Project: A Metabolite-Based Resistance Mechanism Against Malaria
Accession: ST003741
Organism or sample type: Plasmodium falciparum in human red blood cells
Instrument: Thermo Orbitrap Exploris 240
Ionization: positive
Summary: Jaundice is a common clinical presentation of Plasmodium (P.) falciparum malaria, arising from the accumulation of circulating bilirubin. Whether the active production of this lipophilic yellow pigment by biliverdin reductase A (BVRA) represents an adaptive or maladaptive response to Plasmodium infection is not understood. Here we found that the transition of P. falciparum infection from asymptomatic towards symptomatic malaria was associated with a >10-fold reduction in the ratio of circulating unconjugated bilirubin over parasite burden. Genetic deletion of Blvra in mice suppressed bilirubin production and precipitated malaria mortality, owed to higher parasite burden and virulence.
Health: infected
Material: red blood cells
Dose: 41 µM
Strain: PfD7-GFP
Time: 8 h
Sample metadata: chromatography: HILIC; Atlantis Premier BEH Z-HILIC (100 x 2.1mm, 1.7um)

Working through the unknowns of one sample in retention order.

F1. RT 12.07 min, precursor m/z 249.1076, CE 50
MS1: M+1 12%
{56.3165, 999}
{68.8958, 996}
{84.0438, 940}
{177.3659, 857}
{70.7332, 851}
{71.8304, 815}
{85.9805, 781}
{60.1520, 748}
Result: Best ion formula, uncertain: C9H17N2O6+. A better scan would help confirm this. Some main peaks are unassigned, so the spectrum may be mixed.

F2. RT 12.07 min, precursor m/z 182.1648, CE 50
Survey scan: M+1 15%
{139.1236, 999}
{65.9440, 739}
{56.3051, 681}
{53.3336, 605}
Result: The ion is C10H20N3+. A better scan would help confirm this. Some main peaks are unassigned, so the spectrum may be mixed.

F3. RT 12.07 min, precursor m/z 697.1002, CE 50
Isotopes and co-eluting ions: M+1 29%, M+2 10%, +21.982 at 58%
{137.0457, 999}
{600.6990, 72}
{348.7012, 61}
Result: The ion is C20H27N8O16P2+. A better scan would help confirm this. Estimated probability 0.97.
Fragment ions: 137.0457 C5H5N4O+
Ranked candidates for C10H13N4O8P [2M+H]+: Inosine-5'-monophosphate, O=c1nc[nH]c2c1ncn2C1OC(COP(=O)(O)O)C(O)C1O, p=0.30; other, p=0.70

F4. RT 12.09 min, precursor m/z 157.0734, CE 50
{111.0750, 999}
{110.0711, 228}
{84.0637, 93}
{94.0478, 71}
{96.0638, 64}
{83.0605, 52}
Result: Small ions: 110.0711 C5H8N3+, 83.0605 C4H7N2+. Formula: undetermined. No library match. The spectrum may be mixed.

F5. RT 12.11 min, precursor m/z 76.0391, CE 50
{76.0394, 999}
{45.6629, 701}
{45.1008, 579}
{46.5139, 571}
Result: Best ion formula, uncertain: C2H6NO2+. A better scan would help confirm this. Some main peaks are unassigned, so the spectrum may be mixed.

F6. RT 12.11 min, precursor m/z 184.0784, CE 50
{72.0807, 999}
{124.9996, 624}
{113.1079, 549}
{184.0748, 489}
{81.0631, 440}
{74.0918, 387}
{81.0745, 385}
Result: Best ion formula, uncertain: C9H14NOS+. A better scan would help confirm this. Some main peaks are unassigned, so the spectrum may be mixed. The spectrum may be mixed.

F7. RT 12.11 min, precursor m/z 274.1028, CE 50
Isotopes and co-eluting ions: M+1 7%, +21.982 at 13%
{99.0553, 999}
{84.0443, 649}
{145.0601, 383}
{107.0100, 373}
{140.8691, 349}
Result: Best ion formula, uncertain: C10H16N3O6+. Estimated probability 0.61.
Fragment ions: 84.0443 C4H6NO+; 99.0553 C4H7N2O+; 145.0601 C5H9N2O3+
Ranked candidates for C10H15N3O6 [M+H]+: O=NN1CCCC1C(=O)NC(CCC(=O)O)C(=O)O, p=0.15; other, p=0.85

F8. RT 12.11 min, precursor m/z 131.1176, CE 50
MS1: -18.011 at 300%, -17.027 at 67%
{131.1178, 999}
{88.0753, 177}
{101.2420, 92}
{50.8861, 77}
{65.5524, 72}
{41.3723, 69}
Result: The ion is C6H15N2O+. A better scan would help confirm this.

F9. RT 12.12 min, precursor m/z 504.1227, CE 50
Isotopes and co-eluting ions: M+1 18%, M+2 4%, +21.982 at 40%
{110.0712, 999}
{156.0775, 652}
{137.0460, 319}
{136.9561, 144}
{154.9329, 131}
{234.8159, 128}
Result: Small ions: 137.0460 C5H5N4O+, 110.0712 C5H8N3+. Formula: undetermined. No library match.

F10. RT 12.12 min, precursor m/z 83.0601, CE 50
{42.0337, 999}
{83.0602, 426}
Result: The ion is C4H7N2+. A better scan would help confirm this. Estimated probability 0.97.
Fragment ions: 42.0337 C2H4N+ (C2H3N lost); 83.0602 C4H7N2+ (precursor)

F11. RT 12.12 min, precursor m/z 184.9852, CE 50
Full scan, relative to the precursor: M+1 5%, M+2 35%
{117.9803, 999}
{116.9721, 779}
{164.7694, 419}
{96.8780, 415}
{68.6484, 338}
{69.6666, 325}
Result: Likely inorganic or metal-containing ion. A better scan would help confirm this. Estimated probability 0.78.

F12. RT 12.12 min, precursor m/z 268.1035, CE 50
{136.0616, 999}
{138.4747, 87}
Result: The ion is C10H14N5O4+. A better scan would help confirm this. Estimated probability 0.97.
Fragment ions: 136.0616 C5H6N5+
Ranked candidates for C10H13N5O4 [M+H]+: 2-(hydroxymethyl)-5-(2-imino-1H-purin-9-yl)oxolane-3,4-diol, N=c1nc2c(c[nH]1)ncn2C1OC(CO)C(O)C1O, p=0.14; 2-(6-aminopurin-9-yl)oxane-3,4,5-triol, Nc1ncnc2c1ncn2C1OCC(O)C(O)C1O, p=0.04; Adenosine, Nc1ncnc2c1ncn2C1OC(CO)C(O)C1O, p=0.04; other, p=0.78

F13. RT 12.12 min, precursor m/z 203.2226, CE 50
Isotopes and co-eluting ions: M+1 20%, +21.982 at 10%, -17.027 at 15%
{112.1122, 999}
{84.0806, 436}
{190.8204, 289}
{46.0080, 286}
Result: Best ion formula, uncertain: C10H27N4+. Some main peaks are unassigned, so the spectrum may be mixed.

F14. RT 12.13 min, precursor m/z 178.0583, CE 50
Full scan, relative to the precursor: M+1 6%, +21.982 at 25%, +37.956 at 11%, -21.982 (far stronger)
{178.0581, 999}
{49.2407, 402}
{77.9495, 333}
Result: The ion is C6H9N3NaO2+. This ion alone may not settle the call.

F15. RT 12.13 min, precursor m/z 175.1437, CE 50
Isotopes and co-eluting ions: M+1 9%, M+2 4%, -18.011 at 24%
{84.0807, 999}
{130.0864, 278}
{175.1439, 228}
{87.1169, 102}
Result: Likely formula C8H18N2O2 ([M+H]+, ion C8H19N2O2+). Likely class: Carboxylic acids and derivatives. Estimated probability 0.72.
Fragment ions: 84.0807 C5H10N+ (C3H9NO2 lost); 87.1169 C6H15+ (C2H4N2O2 lost); 130.0864 C6H12NO2+ (C2H7N lost); 175.1439 C8H19N2O2+ (precursor)
